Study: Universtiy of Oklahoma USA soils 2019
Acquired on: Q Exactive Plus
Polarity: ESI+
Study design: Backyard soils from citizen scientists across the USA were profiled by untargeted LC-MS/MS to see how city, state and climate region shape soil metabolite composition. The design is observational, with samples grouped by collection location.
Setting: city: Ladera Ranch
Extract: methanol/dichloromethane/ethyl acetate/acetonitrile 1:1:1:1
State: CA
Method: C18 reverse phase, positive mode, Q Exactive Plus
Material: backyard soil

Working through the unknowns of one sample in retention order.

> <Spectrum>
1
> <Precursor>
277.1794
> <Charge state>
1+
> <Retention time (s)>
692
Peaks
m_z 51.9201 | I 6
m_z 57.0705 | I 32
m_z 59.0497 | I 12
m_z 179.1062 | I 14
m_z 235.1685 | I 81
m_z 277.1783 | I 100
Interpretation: Precursor loses C2H2O to 235.1685. Formula candidates: C17H25O3+ (90% of fragment height). Assuming C17H25O3+: assigned ions: 235.1685 C15H23O2+, 179.1062 C11H15O2+, 59.0497 C3H7O+, 57.0705 C4H9+.

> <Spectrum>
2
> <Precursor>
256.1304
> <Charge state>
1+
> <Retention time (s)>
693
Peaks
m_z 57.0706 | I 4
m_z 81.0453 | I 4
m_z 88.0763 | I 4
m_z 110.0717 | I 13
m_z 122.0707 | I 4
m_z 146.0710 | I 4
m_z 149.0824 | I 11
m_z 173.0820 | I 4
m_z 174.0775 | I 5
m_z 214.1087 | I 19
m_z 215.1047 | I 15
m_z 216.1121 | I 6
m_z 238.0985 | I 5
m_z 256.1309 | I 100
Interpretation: Precursor loses C6H10O4 to 110.0717. Small ions: 149.0824 C7H9N4+, 122.0707 C6H8N3+, 88.0763 C4H10NO+, 81.0453 C4H5N2+, 57.0706 C4H9+. Formula candidates: C12H14N7+ (83% of fragment height).

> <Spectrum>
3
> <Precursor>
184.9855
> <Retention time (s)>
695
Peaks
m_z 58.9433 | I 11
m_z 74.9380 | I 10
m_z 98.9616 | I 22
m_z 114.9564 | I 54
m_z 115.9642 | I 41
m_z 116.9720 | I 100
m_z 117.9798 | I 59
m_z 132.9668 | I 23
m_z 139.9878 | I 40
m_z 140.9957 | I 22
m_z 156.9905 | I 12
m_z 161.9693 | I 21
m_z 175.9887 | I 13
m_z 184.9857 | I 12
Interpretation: Reads as inorganic or metal-containing ion. (p = 0.80)

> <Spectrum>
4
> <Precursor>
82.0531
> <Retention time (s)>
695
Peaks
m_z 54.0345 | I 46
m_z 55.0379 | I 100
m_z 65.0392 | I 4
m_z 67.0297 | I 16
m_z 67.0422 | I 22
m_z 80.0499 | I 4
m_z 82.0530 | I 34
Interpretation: Small ions: 67.0297 C3H3N2+, 54.0345 C3H4N+.

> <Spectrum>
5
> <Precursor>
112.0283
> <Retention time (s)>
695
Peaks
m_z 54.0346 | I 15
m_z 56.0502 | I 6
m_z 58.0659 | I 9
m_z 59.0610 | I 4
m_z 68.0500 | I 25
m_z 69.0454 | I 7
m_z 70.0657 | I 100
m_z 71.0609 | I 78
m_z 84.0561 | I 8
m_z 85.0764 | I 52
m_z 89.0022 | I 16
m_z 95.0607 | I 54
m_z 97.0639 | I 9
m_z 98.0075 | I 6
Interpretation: Small ions: 54.0346 C3H4N+.

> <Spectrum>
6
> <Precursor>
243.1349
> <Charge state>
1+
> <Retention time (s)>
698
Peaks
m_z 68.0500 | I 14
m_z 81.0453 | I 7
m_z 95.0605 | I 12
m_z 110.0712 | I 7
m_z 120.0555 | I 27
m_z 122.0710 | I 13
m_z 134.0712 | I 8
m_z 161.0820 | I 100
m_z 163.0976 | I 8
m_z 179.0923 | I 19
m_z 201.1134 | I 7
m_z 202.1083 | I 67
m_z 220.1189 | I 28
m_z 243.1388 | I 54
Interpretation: Small ions: 134.0712 C7H8N3+, 122.0710 C6H8N3+, 120.0555 C6H6N3+, 110.0712 C5H8N3+, 95.0605 C5H7N2+, 81.0453 C4H5N2+, 68.0500 C4H6N+. Formula candidates: C12H15N6+ (80% of fragment height).

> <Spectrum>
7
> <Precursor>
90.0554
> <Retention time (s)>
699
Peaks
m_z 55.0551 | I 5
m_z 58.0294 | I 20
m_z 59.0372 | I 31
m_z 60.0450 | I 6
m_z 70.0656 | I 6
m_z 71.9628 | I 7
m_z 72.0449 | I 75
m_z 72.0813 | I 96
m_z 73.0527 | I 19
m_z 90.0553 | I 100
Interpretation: Ion formula probably C3H8NO2+. (p = 0.80).
Ranked candidates for C3H7NO2 [M+H]+: Lactamide, CC(O)C(N)=O, p=12%; not listed, p=88%
Annotated peaks: 90.0553 precursor; 72.0449 C3H6NO+ (H2O lost); 60.0450 C2H6NO+ (CH2O lost); 58.0294 C2H4NO+ (CH4O lost)

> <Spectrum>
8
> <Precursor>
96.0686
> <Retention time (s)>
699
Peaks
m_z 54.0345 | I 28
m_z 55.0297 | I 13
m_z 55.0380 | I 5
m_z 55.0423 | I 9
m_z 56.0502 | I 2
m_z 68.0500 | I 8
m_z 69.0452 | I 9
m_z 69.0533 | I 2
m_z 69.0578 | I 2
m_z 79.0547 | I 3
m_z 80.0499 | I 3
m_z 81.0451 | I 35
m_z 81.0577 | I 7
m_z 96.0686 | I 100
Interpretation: Small ions: 81.0451 C4H5N2+, 80.0499 C5H6N+, 69.0452 C3H5N2+, 68.0500 C4H6N+, 56.0502 C3H6N+, 55.0297 C2H3N2+, 54.0345 C3H4N+.

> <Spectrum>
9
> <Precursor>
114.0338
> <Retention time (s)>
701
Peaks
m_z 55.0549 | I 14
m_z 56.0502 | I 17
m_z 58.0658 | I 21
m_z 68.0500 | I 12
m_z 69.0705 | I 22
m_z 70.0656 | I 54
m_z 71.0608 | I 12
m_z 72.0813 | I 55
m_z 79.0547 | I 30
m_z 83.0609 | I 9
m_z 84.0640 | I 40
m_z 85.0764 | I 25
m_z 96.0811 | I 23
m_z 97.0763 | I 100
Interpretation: Unknown.

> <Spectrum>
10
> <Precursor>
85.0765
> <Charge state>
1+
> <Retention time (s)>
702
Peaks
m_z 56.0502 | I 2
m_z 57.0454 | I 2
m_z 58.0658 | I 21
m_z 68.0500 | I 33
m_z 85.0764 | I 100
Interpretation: Ion C4H9N2+, likely [M+H]+ of C4H8N2; structure open. (p = 0.71).
Ranked candidates for C4H8N2 [M+H]+: 4-aminobutanenitrile, N#CCCCN, p=6%; 2-methylpropane-1,3-diimine, CC(C=N)C=N, p=4%; not listed, p=90%
Annotated peaks: 85.0764 precursor; 68.0500 C4H6N+ (NH3 lost); 58.0658 C3H8N+ (HCN lost); 57.0454 C2H5N2+ (C2H4 lost); 56.0502 C3H6N+ (CH3N lost)

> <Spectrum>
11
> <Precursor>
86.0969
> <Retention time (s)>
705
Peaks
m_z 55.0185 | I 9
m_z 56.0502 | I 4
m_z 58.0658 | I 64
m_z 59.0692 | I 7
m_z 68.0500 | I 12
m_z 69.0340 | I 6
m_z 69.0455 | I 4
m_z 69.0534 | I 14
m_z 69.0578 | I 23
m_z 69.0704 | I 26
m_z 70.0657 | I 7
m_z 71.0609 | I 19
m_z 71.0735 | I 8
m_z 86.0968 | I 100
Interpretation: Ion C5H12N+, likely [M+H]+ of C5H11N; structure open. (p = 0.78).
Annotated peaks: 86.0968 precursor; 70.0657 C4H8N+ (CH4 lost); 69.0704 C5H9+ (NH3 lost); 58.0658 C3H8N+ (C2H4 lost); 56.0502 C3H6N+ (C2H6 lost)

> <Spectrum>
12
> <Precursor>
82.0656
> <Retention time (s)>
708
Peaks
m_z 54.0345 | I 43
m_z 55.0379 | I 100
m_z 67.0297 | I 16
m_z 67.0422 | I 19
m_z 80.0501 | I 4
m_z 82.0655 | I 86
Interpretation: Ion C5H8N+, likely [M+H]+ of C5H7N; structure open.

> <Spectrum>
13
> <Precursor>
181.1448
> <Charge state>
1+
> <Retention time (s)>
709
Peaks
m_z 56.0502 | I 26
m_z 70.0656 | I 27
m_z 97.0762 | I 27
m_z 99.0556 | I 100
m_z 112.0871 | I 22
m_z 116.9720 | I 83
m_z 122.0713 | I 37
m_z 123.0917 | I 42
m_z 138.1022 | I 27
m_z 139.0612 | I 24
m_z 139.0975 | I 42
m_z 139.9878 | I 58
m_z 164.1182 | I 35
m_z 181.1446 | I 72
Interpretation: Ion formula probably C9H17N4+. (p = 0.68).
Annotated peaks: 181.1446 precursor; 164.1182 C9H14N3+ (NH3 lost); 139.0975 C6H11N4+ (C3H6 lost); 138.1022 C7H12N3+ (C2H5N lost); 123.0917 C7H11N2+ (C2H6N2 lost); 122.0713 C6H8N3+ (C3H9N lost); 112.0871 C5H10N3+ (C4H7N lost); 97.0762 C5H9N2+ (C4H8N2 lost); 70.0656 C4H8N+ (C5H9N3 lost); 56.0502 C3H6N+ (C6H11N3 lost)

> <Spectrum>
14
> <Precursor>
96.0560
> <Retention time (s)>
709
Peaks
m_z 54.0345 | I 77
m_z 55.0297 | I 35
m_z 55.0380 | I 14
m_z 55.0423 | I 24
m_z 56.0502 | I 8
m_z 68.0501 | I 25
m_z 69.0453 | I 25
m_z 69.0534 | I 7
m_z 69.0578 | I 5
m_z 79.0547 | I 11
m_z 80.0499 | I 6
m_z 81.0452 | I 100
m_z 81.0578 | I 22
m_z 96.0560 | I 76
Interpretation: Ion formula probably C4H6N3+.

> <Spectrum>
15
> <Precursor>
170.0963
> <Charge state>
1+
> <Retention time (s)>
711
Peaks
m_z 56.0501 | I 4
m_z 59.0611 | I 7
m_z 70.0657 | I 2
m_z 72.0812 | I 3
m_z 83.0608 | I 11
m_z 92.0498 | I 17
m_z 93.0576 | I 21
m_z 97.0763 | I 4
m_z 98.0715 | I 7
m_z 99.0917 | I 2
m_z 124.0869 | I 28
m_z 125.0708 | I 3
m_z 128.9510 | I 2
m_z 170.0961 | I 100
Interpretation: The ion is C12H12N+.

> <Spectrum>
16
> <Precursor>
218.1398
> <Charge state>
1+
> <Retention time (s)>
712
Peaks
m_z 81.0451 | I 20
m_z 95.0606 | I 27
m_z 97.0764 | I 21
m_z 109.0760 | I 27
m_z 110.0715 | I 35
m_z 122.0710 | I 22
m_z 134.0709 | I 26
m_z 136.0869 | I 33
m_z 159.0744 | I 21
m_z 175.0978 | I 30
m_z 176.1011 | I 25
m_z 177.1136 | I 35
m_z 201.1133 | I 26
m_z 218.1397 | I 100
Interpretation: The ion is C11H16N5+. A better scan would help confirm this. (p = 0.91).
Annotated peaks: 218.1397 precursor; 201.1133 C11H13N4+ (NH3 lost); 175.0978 C9H11N4+ (C2H5N lost); 136.0869 C7H10N3+ (C4H6N2 lost); 134.0709 C7H8N3+ (C4H8N2 lost); 122.0710 C6H8N3+ (C5H8N2 lost); 110.0715 C5H8N3+ (C6H8N2 lost); 109.0760 C6H9N2+ (C5H7N3 lost); 97.0764 C5H9N2+ (C6H7N3 lost); 95.0606 C5H7N2+ (C6H9N3 lost); 81.0451 C4H5N2+ (C7H11N3 lost)

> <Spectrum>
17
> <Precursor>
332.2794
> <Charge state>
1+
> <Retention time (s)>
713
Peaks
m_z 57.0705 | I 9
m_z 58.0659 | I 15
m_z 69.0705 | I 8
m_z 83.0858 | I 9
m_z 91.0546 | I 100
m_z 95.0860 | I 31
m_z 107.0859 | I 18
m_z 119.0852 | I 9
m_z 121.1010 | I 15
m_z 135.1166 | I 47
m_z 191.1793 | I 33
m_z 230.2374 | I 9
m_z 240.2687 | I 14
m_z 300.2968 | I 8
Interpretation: Ion formula probably C18H38NO4+. This spectrum alone may not be enough to confirm it. (p = 0.58).
Annotated peaks: 240.2687 C16H34N+ (C2H4O4 lost); 135.1166 C10H15+ (C8H23NO4 lost); 121.1010 C9H13+; 119.0852 C9H11+; 107.0859 C8H11+; 95.0860 C7H11+; 91.0546 C7H7+; 83.0858 C6H11+; 69.0705 C5H9+; 57.0705 C4H9+

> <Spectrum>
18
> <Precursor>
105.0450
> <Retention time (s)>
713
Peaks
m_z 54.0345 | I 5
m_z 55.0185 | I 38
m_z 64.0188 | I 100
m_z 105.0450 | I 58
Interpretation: Ion formula probably C6H5N2+. A better scan would help confirm this. (p = 0.89).
Annotated peaks: 105.0450 precursor; 64.0188 C4H2N+ (C2H3N lost)

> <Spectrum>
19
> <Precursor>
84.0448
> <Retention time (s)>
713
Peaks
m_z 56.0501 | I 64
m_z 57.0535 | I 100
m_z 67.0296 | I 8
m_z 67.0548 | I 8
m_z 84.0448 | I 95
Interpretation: Ion formula probably C4H6NO+. This spectrum alone may not be enough to confirm it.

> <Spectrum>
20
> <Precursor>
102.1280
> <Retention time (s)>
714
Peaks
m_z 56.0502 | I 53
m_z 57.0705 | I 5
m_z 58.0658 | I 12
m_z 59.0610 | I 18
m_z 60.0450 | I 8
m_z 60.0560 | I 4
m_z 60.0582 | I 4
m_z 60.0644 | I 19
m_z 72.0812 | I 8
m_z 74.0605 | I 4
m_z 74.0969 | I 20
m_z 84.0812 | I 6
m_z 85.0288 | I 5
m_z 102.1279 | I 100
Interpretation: The ion is C6H16N+.

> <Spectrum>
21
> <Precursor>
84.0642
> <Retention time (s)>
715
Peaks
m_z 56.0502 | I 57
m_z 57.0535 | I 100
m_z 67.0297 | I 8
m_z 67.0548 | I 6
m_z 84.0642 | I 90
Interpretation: Precursor loses HCN to 57.0535.

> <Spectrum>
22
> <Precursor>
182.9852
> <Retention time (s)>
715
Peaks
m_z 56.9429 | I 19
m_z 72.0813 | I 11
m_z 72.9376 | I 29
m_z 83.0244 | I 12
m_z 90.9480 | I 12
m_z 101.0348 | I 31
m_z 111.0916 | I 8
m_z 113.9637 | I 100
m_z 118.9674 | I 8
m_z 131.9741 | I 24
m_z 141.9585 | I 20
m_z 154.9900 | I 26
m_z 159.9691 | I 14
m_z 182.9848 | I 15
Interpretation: Probably not a sample metabolite as such: iron adduct ion, FeC5H7N2O2+. (p = 0.89)

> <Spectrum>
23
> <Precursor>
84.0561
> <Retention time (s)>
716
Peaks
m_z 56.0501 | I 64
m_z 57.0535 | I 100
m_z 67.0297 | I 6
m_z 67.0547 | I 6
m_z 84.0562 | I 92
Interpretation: Small ions: 67.0547 C5H7+, 67.0297 C3H3N2+, 56.0501 C3H6N+.

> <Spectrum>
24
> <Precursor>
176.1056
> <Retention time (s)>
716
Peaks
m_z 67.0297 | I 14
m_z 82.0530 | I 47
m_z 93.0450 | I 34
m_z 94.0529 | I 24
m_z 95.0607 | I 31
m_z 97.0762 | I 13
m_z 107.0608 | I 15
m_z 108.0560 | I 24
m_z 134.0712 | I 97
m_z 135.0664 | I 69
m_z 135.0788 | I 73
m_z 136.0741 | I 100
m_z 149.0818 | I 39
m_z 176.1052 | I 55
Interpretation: Small ions: 134.0712 C7H8N3+, 107.0608 C6H7N2+.

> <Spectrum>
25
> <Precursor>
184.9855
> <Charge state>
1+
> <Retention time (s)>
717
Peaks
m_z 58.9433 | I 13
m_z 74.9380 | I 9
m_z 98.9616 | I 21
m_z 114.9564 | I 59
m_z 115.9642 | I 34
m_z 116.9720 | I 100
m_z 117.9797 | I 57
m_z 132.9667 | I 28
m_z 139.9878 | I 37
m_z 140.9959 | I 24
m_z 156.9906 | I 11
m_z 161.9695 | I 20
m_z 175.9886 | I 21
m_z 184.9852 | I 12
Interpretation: Reads as inorganic or metal-containing ion. (p = 0.80)

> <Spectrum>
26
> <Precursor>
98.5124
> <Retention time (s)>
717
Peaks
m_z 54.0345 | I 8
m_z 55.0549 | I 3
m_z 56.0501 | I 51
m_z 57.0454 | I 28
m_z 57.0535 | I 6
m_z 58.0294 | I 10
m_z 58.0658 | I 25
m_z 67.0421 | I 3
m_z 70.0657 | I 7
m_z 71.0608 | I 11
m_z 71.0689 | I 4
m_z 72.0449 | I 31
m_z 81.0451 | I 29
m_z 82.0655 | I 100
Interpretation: Unknown.

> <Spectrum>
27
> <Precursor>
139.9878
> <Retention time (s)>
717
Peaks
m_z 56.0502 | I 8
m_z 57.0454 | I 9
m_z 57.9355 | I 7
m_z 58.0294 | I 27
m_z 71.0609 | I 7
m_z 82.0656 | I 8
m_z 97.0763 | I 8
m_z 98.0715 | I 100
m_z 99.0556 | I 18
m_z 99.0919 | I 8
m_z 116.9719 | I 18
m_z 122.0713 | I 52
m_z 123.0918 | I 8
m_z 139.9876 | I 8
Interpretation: Reads as inorganic or metal-containing ion. A better scan would help confirm this. (p = 0.78)

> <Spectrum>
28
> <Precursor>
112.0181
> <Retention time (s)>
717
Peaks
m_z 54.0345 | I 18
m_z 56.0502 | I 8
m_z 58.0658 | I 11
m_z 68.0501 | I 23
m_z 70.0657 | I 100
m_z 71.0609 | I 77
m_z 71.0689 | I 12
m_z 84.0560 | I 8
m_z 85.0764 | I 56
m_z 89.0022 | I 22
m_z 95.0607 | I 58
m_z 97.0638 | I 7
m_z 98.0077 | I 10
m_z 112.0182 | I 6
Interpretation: Unknown.

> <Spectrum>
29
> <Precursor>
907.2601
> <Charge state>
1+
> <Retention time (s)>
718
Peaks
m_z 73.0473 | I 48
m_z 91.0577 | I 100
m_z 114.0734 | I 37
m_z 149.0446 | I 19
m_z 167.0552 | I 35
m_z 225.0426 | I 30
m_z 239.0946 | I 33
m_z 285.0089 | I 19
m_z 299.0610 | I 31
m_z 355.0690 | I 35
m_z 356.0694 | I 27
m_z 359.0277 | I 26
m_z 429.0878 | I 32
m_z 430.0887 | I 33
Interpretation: Reads as siloxane background ion. (p = 0.95)
